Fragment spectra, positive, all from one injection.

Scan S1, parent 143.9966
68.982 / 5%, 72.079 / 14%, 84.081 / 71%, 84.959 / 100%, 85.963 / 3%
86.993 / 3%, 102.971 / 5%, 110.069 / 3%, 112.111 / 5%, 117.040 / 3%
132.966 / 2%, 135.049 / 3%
No annotation. Eluted at 0.2 min.

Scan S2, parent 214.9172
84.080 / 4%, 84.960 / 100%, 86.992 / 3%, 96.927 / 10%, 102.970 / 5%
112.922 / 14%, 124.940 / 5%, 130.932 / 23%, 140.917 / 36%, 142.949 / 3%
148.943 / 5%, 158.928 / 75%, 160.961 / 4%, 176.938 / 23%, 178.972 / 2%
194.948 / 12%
Reads as inorganic or metal-containing ion. Eluted at 0.2 min.

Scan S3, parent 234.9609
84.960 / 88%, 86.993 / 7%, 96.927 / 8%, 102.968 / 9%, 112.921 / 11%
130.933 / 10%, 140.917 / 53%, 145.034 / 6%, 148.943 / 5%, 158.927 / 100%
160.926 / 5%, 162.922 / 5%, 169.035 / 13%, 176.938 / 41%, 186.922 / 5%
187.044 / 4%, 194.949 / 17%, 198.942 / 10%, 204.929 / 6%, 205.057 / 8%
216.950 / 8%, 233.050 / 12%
Reads as inorganic or metal-containing ion. Eluted at 0.2 min.

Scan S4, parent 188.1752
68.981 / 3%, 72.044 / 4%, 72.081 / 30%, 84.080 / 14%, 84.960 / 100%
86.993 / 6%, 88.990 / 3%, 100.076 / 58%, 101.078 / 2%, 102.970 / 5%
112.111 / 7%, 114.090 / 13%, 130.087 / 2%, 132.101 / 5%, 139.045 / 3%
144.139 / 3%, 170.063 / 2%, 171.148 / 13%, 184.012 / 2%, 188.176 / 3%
Ion formula C9H22N3O+; adduct and structure open. Eluted at 0.2 min.
Peaks:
- 72.081: C4H10N+
- 84.080: C5H10N+
- 100.076: C5H10NO+ loss of C4H12N2
- 112.111: C7H14N+ loss of C2H8N2O
- 114.090: C6H12NO+ loss of C3H10N2
- 171.148: C9H19N2O+ loss of NH3
- 188.176: C9H22N3O+ (precursor)

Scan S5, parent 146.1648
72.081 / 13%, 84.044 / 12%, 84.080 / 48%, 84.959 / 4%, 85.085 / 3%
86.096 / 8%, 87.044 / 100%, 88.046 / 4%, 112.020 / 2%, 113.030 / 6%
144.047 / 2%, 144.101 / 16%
Ion formula C7H20N3+; adduct and structure open. Much of the strong signal is not assigned to this ion. Eluted at 0.2 min.

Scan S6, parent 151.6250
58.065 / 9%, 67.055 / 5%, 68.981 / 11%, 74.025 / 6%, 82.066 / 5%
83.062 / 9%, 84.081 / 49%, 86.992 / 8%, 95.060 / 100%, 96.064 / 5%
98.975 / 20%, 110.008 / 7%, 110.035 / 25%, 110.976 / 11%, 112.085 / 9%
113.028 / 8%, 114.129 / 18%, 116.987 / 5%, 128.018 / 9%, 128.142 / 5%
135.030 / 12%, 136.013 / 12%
No confident match or formula. Eluted at 0.2 min.

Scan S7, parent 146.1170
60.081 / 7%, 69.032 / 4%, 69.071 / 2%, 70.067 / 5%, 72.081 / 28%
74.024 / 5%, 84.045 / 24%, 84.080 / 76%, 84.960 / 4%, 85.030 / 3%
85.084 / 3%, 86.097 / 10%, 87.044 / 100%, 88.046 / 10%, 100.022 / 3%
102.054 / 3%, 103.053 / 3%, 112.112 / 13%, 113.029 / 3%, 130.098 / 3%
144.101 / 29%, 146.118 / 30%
[M]+ of C7H16NO2; best candidate, uncertain: Acetylcholine, CC(=O)OCC[N+](C)(C)C. Eluted at 0.3 min.
Peaks:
- 60.081: C3H10N+ loss of C4H6O2
- 72.081: C4H10N+ loss of C3H6O2
- 74.024: C2H4NO2+ loss of C5H12
- 84.045: C4H6NO+ loss of C3H10O
- 84.080: C5H10N+ loss of C2H6O2
- 86.097: C5H12N+ loss of C2H4O2
- 87.044: C4H7O2+ loss of C3H9N
- 146.118: C7H16NO2+ (precursor)
Possible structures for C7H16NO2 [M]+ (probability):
- Acetylcholine, CC(=O)OCC[N+](C)(C)C, p=0.55
- Deoxycarnitine, C[N+](C)(C)CCCC(=O)O, p=0.09
- other, p=0.36

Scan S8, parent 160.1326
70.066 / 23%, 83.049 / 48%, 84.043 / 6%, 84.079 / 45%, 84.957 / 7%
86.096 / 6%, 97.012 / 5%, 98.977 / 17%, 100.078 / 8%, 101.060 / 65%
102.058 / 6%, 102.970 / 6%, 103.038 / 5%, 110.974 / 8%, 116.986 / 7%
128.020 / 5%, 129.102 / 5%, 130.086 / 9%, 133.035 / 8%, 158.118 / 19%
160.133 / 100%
Ion formula C8H18NO2+; adduct and structure open. A better scan would help confirm this. Eluted at 0.3 min.
Peaks:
- 70.066: C4H8N+ loss of C4H10O2
- 83.049: C5H7O+ loss of C3H11NO
- 84.043: C4H6NO+ loss of C4H12O
- 86.096: C5H12N+ loss of C3H6O2
- 101.060: C5H9O2+ loss of C3H9N
- 130.086: C6H12NO2+ loss of C2H6
- 160.133: C8H18NO2+ (precursor)

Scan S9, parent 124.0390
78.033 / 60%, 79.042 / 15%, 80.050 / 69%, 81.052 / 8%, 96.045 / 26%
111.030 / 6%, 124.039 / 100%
Likely nicotinic acid, O=C(O)c1cccnc1 (C6H5NO2, [M+H]+). Eluted at 0.3 min.
Peaks:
- 78.033: C5H4N+ loss of CH2O2
- 79.042: C5H5N+•
- 80.050: C5H6N+ loss of CO2
- 96.045: C5H6NO+ loss of CO
- 124.039: C6H6NO2+ (precursor)
Possible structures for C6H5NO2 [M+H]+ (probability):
- nicotinic acid, O=C(O)c1cccnc1, p=0.89
- other, p=0.11

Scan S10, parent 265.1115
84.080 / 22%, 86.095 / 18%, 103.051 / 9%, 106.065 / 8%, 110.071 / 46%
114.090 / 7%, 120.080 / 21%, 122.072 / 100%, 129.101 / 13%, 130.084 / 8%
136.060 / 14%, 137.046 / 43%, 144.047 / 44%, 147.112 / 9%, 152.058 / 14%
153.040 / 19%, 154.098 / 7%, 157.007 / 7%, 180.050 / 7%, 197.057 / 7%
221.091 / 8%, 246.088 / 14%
Best ion formula, uncertain: C12H17N4OS+. Likely class: Diazines. Eluted at 0.3 min.
Peaks:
- 84.080: C5H10N+
- 86.095: C5H12N+
- 106.065: C7H8N+
- 110.071: C5H8N3+
- 114.090: C6H12NO+
- 120.080: C8H10N+
- 122.072: C8H10O+•
- 137.046: C5H5N4O+
- 144.047: C6H10NOS+
- 154.098: C7H12N3O+

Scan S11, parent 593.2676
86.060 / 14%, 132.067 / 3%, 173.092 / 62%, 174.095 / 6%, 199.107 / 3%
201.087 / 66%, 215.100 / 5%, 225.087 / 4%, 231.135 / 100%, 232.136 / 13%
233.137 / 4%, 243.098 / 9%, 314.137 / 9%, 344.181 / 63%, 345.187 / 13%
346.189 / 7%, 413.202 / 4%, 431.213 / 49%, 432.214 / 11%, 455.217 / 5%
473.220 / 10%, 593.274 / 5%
Likely formula C24H40N4O13 ([M+H]+, ion C24H41N4O13+). Eluted at 0.4 min.
Peaks:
- 86.060: C4H8NO+
- 173.092: C7H13N2O3+
- 201.087: C8H13N2O4+
- 314.137: C18H20NO4+
- 344.181: C15H26N3O6+
- 345.187: C12H29N2O9+
- 431.213: C18H31N4O8+
Possible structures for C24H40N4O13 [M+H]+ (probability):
- CC(C)C(NC(=O)C1CC(O)CN1C(=O)C1CC(O)CN1C(=O)C(N)COC1OC(CO)C(O)C(O)C1O)C(=O)O (in silico), p=0.14
- other, p=0.86

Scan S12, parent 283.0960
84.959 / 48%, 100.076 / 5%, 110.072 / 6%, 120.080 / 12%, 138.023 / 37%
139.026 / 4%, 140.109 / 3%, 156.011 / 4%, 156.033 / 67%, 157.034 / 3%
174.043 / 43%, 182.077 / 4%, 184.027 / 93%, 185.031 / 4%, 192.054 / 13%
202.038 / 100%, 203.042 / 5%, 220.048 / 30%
Likely calcium adduct ion: CaC11H19N2O4+. Eluted at 0.6 min.

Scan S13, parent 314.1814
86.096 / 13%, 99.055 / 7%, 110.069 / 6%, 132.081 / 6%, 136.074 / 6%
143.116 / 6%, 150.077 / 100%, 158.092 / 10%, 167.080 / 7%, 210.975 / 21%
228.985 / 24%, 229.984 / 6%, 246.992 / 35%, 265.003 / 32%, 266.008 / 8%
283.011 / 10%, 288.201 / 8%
Small ions: 158.092 C6H12N3O2+, 150.077 C6H8N5+, 99.055 C4H7N2O+, 86.096 C5H12N+. Eluted at 1.2 min.

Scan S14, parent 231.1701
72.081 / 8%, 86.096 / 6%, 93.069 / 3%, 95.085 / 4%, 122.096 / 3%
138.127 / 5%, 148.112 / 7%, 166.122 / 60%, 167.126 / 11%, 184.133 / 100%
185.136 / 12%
Likely formula C11H22N2O3 ([M+H]+, ion C11H23N2O3+). Likely class: Carboxylic acids and derivatives. A better scan would help confirm this. Eluted at 1.3 min.
Peaks:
- 72.081: C4H10N+
- 86.096: C5H12N+
- 138.127: C9H16N+ loss of C2H7NO3
- 148.112: C10H14N+ loss of CH9NO3
- 166.122: C10H16NO+ loss of CH7NO2
- 184.133: C10H18NO2+ loss of CH5NO

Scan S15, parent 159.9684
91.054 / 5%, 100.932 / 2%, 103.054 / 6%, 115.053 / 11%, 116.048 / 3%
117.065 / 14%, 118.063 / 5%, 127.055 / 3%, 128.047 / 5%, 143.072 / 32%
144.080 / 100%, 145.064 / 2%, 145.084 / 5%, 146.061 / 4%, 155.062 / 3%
Not annotated. Eluted at 1.6 min.

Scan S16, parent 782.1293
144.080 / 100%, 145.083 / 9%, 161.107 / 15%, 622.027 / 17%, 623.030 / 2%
Small ions: 161.107 C10H13N2+, 144.080 C10H10N+. Eluted at 1.6 min.

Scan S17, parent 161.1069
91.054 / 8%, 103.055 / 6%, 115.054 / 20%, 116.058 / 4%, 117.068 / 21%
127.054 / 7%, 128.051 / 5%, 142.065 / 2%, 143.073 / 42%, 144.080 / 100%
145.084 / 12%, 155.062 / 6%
Likely Tryptamine, NCCc1c[nH]c2ccccc12 (C10H12N2, [M+H]+). Eluted at 1.6 min.
Peaks:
- 91.054: C7H7+ loss of C3H6N2
- 103.055: C8H7+ loss of C2H6N2
- 115.054: C9H7+ loss of CH6N2
- 143.073: C10H9N+•
- 144.080: C10H10N+ loss of NH3
Possible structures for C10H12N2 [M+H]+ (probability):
- Tryptamine, NCCc1c[nH]c2ccccc12, p=0.83
- other, p=0.17

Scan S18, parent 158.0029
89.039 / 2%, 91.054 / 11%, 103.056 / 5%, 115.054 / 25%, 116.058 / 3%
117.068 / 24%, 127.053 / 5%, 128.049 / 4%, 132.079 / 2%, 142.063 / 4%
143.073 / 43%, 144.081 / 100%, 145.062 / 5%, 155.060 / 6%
No annotation. Eluted at 1.7 min.

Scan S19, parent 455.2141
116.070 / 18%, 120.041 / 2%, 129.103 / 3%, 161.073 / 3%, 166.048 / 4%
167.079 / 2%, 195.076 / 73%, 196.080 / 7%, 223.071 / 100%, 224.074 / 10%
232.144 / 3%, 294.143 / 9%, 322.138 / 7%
Best ion formula, uncertain: C20H31N4O8+. The call may need more than this one scan. Eluted at 2.6 min.
Peaks:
- 116.070: C5H10NO2+
- 195.076: C9H11N2O3+
- 223.071: C10H11N2O4+
- 294.143: C14H20N3O4+
- 322.138: C15H20N3O5+

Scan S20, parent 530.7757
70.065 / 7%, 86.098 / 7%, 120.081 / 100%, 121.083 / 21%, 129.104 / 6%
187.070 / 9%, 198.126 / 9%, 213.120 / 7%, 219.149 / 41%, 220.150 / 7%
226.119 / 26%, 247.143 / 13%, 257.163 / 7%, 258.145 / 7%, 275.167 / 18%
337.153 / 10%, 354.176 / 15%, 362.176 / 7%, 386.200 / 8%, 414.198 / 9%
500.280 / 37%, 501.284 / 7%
Small ions: 120.081 C8H10N+, 70.065 C4H8N+. Commonly read as 120.081 (phenylalanine immonium), though other structures fit. Eluted at 2.6 min.

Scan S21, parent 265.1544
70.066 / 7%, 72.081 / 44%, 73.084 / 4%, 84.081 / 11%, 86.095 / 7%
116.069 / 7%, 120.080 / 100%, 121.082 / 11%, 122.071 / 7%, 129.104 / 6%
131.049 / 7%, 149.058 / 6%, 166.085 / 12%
Likely formula C14H20N2O3 ([M+H]+, ion C14H21N2O3+). Likely class: Carboxylic acids and derivatives. Eluted at 2.6 min.
Peaks:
- 70.066: C4H8N+
- 72.081: C4H10N+
- 84.081: C5H10N+
- 120.080: C8H10N+
- 131.049: C9H7O+
- 166.085: C9H12NO2+ loss of C5H9NO
Possible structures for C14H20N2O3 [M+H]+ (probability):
- Valylphenylalanine, CC(C)C(N)C(=O)NC(Cc1ccccc1)C(=O)O, p=0.10
- other, p=0.90

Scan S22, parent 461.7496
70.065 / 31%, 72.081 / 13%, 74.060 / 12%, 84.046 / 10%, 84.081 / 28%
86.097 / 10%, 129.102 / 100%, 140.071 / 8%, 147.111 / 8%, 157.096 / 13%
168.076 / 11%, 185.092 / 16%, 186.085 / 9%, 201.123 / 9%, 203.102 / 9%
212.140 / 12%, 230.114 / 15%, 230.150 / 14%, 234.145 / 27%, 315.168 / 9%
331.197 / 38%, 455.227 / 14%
Small ions: 168.076 C7H10N3O2+, 140.071 C7H10NO2+, 129.102 C6H13N2O+, 86.097 C5H12N+, 84.081 C5H10N+, 74.060 C3H8NO+, 72.081 C4H10N+, 70.065 C4H8N+. Commonly read as 84.081 (lysine or pipecolate immonium), 70.065 (proline immonium), though other structures fit. Eluted at 2.7 min.

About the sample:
Source: Acinonyx jubatus
Instrument: maXis
Preparation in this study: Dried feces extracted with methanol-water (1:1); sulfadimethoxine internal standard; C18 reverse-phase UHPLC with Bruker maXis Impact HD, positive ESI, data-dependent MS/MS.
Time: Day 23
Method: C18 positive ESI maXis
Health: unhealthy
Material: feces
Study: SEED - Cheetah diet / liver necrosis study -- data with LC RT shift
